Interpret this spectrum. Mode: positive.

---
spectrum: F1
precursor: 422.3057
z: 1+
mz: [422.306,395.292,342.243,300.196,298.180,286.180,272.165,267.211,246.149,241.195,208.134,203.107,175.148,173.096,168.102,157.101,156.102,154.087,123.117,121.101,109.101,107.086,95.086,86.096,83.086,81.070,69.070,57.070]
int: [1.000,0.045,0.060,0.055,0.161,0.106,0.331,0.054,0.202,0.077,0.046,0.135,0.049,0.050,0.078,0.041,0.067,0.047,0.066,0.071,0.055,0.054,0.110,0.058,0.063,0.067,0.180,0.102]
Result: Best ion formula, uncertain: C28H40NO2+. This scan alone may not settle the call. It comes off at 8.8 min.
Peaks:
57.070: C4H9+
69.070: C5H9+
81.070: C6H9+
83.086: C6H11+
86.096: C5H12N+
95.086: C7H11+
107.086: C8H11+
109.101: C8H13+
121.101: C9H13+
123.117: C9H15+
154.087: C8H12NO2+
156.102: C8H14NO2+
157.101: C12H13+
168.102: C9H14NO2+
173.096: C12H13O+
175.148: C13H19+
203.107: C13H15O2+
208.134: C12H18NO2+
241.195: C18H25+
246.149: C15H20NO2+
267.211: C20H27+
272.165: C17H22NO2+
286.180: C18H24NO2+
298.180: C19H24NO2+
300.196: C19H26NO2+
342.243: C22H32NO2+ (loss of C6H8)
422.306: C28H40NO2+ precursor

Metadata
Organism: Alternaria
MS platform: Q Exactive
Run details: time: 3 weeks; extract: ethyl acetate; method: C18 reverse phase, positive ESI, Q Exactive; material: fungal culture extract
Data set: Chemical and Genetic Fungal Diversity
MassIVE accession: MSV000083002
